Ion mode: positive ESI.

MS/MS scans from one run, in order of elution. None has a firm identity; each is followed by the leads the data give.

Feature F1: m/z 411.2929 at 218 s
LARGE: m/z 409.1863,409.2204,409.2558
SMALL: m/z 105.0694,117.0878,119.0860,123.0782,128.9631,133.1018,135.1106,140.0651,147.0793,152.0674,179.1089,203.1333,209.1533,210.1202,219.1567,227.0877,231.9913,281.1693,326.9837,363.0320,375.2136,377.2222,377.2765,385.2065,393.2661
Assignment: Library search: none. Formula: undetermined. By mass alone: 133.1018 C10H13+, 119.0860 C9H11+, 105.0694 C8H9+.

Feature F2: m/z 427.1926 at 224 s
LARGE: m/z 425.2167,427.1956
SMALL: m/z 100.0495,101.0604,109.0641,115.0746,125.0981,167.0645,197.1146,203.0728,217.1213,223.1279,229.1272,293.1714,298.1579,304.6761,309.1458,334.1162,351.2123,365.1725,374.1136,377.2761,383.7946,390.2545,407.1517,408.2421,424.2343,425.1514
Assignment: Ion formula probably C19H32NaO9+. This ion alone may not settle the call.

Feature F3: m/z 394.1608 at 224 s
LARGE: m/z 262.1202 [C15H18O4+•],263.1209
SMALL: m/z 84.0895,112.0537,119.0775,125.0628,127.1116 [C8H15O+],136.0493,143.0721,151.0378,163.1132,165.0830,175.0723,180.0314,184.0742,195.1234 [C8H19O5+],204.0349,207.1338 [C8H19N2O4+],216.1112,218.1567,266.1159,284.1319,302.1085,313.1854,357.2426,375.0991,375.2220,392.2168
Assignment: Ion formula probably C18H24N3O7+. This scan alone may not settle the call.
